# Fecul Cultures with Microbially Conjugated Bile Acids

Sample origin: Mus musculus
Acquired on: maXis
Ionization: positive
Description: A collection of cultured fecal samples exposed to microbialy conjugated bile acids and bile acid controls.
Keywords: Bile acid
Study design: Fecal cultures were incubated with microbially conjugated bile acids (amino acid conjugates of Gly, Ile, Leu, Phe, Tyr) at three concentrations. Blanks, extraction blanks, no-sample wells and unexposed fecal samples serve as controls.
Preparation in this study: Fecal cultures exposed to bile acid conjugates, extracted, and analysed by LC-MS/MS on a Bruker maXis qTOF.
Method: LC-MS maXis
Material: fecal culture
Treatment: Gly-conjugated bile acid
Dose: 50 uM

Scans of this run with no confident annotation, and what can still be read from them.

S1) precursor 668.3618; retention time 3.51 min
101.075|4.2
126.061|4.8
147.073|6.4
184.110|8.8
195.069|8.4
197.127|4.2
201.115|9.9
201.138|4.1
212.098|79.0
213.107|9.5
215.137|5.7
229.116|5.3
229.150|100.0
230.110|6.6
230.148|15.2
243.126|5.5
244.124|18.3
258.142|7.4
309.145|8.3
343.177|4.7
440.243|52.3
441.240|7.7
Likely formula C30H49N7O10 ([M+H]+, ion C30H50N7O10+). Class: Peptidomimetics. This scan alone may not settle the call. (p = 0.90)

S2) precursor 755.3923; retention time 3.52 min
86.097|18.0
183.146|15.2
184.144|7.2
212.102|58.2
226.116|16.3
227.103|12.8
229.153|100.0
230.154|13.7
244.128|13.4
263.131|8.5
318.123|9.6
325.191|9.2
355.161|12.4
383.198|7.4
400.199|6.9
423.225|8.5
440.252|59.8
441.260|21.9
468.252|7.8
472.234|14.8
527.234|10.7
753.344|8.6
Likely formula C33H54N8O12 ([M+H]+, ion C33H55N8O12+). This scan alone may not settle the call. (p = 0.83)

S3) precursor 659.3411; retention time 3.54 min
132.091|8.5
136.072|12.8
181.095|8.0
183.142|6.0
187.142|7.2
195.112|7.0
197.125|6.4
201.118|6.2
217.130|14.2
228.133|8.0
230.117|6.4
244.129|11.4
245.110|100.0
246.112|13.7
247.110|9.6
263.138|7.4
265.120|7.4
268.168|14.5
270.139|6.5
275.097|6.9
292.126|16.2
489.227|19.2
Tentative formulas, best first: C40H48N2NaO5+, score 0.28. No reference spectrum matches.

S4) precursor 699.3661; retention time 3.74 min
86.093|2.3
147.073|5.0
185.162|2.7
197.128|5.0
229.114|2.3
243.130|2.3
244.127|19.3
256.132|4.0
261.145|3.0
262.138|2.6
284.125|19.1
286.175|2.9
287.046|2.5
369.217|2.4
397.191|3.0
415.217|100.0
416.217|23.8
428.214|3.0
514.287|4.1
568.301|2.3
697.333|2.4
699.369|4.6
No formula scored well. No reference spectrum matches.

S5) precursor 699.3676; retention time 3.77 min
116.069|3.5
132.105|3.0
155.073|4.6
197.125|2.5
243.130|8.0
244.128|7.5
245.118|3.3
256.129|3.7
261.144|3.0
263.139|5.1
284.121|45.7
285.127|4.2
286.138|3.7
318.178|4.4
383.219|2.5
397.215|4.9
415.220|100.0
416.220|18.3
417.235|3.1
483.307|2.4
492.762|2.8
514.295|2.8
Tentative formulas, best first: C41H49F2N4O4+, score 0.43; C38H50F3N4O5+, score 0.40. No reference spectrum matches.

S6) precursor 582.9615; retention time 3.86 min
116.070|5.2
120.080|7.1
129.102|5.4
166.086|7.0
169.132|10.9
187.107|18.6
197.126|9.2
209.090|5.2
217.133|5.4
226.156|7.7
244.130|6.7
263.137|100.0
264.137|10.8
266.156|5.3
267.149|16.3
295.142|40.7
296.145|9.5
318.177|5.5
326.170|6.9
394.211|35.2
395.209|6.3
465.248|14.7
Small ions: 129.102 C6H13N2O+, 120.080 C8H10N+, 116.070 C5H10NO2+. No formula scored well. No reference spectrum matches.

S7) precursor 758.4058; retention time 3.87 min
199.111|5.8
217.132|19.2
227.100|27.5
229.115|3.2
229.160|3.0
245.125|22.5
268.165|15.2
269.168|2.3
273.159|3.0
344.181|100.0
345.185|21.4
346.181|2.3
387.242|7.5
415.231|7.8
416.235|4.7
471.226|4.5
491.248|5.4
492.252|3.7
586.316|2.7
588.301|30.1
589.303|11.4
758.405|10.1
Likely formula C37H55N7O10 ([M+H]+, ion C37H56N7O10+). Class: Carboxylic acids and derivatives. (p = 0.87).
Candidates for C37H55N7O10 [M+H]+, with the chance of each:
  22% CC(NC(=O)C(N)C(C)C)C(=O)N1CCCC1C(=O)NC(Cc1ccccc1)C(=O)N1CCCC1C(=O)NC(CCC(=O)O)C(=O)NC(C(=O)O)C(C)C (in silico)
  78% none of these

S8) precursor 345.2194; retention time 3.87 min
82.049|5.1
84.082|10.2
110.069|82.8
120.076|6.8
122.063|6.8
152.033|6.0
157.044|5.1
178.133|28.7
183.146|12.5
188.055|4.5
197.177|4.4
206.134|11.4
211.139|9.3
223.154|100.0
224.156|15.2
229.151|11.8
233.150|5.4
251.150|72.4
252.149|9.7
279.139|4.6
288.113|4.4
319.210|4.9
Probably not a sample metabolite as such: magnesium adduct ion, MgC13H34N2O5Na+. (p = 0.51)

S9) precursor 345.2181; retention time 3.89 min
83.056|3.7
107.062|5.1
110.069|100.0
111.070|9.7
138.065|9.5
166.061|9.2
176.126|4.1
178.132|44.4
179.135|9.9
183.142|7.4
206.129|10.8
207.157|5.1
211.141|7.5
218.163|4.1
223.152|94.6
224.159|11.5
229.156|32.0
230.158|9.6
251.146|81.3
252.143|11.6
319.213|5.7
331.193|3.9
Probably not a sample metabolite as such: magnesium adduct ion, MgC13H34N2O5Na+. (p = 0.51)

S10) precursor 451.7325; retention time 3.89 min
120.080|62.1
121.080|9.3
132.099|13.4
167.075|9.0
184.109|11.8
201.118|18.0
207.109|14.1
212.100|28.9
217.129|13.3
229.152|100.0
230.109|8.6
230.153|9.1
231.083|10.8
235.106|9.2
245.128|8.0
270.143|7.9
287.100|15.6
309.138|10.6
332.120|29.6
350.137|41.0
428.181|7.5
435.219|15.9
Small ions: 120.080 C8H10N+. No formula scored well. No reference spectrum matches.

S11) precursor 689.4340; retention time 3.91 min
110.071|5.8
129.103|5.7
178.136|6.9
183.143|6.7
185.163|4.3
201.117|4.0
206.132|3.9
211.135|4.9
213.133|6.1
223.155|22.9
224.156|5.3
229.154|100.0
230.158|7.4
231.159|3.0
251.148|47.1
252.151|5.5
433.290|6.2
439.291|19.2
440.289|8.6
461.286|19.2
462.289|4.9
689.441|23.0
Likely formula C34H56N8O7 ([M+H]+, ion C34H57N8O7+). (p = 0.94).
Candidates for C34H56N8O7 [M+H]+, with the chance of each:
  28% CC(C)CC(NC(=O)C1CCCN1C(=O)C(CC(C)C)NC(=O)C1CCCN1C(=O)C(CC(C)C)NC(=O)C(N)Cc1cnc[nH]1)C(=O)O
  72% none of these

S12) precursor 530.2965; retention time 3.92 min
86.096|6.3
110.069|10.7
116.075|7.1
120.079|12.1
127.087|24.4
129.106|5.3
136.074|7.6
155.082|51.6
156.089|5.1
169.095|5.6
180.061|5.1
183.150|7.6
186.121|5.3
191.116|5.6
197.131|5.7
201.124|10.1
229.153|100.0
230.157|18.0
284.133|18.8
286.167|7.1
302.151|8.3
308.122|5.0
Tentatively CCC(C)C(NC(=O)C1CCCN1C(=O)C(Cc1ccccc1)NC(=O)C1CCCN1C(=O)CN)C(=O)O or a related isomer (C27H39N5O6, [M+H]+). (p = 0.52).
Candidates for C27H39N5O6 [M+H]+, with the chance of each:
  23% CCC(C)C(NC(=O)C1CCCN1C(=O)C(Cc1ccccc1)NC(=O)C1CCCN1C(=O)CN)C(=O)O
  10% CC(C)CC(NC(=O)C1CCCN1C(=O)C(Cc1ccccc1)NC(=O)C1CCCN1C(=O)CN)C(=O)O
  67% none of these

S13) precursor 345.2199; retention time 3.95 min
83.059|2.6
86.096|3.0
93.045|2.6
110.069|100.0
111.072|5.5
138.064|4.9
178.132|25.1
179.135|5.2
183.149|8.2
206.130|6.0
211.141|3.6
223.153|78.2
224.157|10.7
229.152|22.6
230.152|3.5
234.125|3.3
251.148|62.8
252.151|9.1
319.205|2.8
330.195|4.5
Probably not a sample metabolite as such: magnesium adduct ion, MgC13H34N2O5Na+. (p = 0.51)

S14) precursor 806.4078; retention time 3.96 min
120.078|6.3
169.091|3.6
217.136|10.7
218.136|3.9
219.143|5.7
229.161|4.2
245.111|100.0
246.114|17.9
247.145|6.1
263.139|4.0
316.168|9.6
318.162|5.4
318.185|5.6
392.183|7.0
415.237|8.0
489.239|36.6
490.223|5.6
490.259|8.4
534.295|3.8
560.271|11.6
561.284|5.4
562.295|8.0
Tentatively CC(NC(=O)C(NC(=O)C(N)Cc1ccccc1)C(C)C)C(=O)N1CCCC1C(=O)NC(Cc1ccccc1)C(=O)N1CCCC1C(=O)NC(CCC(=O)O)C(=O)O or a related isomer (C41H55N7O10, [M+H]+). Class: Carboxylic acids and derivatives. (p = 0.52).
Candidates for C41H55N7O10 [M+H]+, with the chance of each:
  52% CC(NC(=O)C(NC(=O)C(N)Cc1ccccc1)C(C)C)C(=O)N1CCCC1C(=O)NC(Cc1ccccc1)C(=O)N1CCCC1C(=O)NC(CCC(=O)O)C(=O)O
  48% none of these

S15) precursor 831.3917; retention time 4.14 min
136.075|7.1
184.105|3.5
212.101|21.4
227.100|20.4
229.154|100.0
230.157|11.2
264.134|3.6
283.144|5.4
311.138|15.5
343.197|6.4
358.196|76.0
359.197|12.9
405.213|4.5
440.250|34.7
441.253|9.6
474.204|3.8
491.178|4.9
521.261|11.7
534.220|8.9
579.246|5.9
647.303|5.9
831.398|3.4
Best ion formula, uncertain: C43H55N6O11+. (p = 0.56)

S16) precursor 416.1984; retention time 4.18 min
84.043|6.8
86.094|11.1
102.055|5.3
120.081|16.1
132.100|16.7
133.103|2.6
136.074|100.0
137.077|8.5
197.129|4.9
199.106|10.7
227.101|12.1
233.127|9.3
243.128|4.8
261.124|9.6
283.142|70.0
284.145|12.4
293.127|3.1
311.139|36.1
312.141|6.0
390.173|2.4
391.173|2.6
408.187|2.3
Small ions: 120.081 C8H10N+, 102.055 C4H8NO2+. Tentative formulas, best first: C22H30N3O3S+, score 0.30. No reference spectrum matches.

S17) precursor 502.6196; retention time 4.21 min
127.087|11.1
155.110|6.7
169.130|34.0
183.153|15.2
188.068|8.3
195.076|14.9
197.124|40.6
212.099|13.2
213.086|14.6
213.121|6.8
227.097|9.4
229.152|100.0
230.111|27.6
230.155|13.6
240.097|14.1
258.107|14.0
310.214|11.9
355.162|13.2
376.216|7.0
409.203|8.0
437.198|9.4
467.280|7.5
Small ions: 127.087 C6H11N2O+. No formula scored well. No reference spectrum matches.

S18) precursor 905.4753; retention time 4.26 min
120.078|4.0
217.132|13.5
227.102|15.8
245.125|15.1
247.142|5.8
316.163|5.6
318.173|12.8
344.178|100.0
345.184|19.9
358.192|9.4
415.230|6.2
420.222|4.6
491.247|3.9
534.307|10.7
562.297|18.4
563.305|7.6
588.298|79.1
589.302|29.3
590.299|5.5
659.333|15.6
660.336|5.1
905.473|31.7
Tentatively CC(NC(=O)C(NC(=O)C(N)Cc1ccccc1)C(C)C)C(=O)N1CCCC1C(=O)NC(Cc1ccccc1)C(=O)N1CCCC1C(=O)NC(CCC(=O)O)C(=O)NC(C(=O)O)C(C)C or a related isomer (C46H64N8O11, [M+H]+). (p = 0.65).
Candidates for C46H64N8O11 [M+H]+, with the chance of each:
  65% CC(NC(=O)C(NC(=O)C(N)Cc1ccccc1)C(C)C)C(=O)N1CCCC1C(=O)NC(Cc1ccccc1)C(=O)N1CCCC1C(=O)NC(CCC(=O)O)C(=O)NC(C(=O)O)C(C)C
  35% none of these

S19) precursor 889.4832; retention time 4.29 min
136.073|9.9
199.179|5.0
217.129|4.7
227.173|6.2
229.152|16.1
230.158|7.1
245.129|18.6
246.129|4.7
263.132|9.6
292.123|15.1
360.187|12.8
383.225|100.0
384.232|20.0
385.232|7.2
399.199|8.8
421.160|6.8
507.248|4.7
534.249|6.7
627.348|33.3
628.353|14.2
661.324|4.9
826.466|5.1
Tentatively CCC(C)C(NC(=O)C1CCCN1C(=O)CNC(=O)C1CCCN1C(=O)C(Cc1ccccc1)NC(=O)C1CCCN1C(=O)C(Cc1ccc(O)cc1)NC(=O)C(N)C(C)C)C(=O)O or a related isomer (C46H64N8O10, [M+H]+). (p = 0.51).
Candidates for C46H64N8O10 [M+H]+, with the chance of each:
  38% CCC(C)C(NC(=O)C1CCCN1C(=O)CNC(=O)C1CCCN1C(=O)C(Cc1ccccc1)NC(=O)C1CCCN1C(=O)C(Cc1ccc(O)cc1)NC(=O)C(N)C(C)C)C(=O)O
  62% none of these

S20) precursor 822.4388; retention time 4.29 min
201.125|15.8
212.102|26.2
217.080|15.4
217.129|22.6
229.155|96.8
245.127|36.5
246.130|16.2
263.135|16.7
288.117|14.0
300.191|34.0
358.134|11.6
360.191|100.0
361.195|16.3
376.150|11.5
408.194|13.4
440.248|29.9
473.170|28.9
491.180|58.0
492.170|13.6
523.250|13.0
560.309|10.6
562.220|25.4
Likely formula C42H59N7O10 ([M+H]+, ion C42H60N7O10+). This scan alone may not settle the call. (p = 0.81).
Candidates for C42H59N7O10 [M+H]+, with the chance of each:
  9% CC(C)CC(NC(=O)C(N)CO)C(=O)NC(C(=O)NC(Cc1ccc(O)cc1)C(=O)N1CCCC1C(=O)NC(Cc1ccccc1)C(=O)N1CCCC1C(=O)O)C(C)C (in silico)
  3% CCC(C)C(NC(=O)C(N)CO)C(=O)NC(C(=O)NC(Cc1ccc(O)cc1)C(=O)N1CCCC1C(=O)NC(Cc1ccccc1)C(=O)N1CCCC1C(=O)O)C(C)C (in silico)
  88% none of these

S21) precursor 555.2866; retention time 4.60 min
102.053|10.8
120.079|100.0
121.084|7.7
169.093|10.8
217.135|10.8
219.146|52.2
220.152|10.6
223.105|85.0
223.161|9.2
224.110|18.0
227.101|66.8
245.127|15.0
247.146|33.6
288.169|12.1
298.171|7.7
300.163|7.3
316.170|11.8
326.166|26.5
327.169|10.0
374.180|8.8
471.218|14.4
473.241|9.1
Small ions: 120.079 C8H10N+, 102.053 C4H8NO2+. No formula scored well. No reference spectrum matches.

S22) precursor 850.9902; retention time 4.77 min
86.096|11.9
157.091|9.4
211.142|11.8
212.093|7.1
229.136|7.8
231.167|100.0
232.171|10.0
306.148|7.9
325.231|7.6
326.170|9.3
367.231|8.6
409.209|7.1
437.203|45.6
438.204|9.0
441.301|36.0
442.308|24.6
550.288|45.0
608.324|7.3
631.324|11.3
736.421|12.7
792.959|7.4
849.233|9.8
Small ions: 86.096 C5H12N+. No formula scored well. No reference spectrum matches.
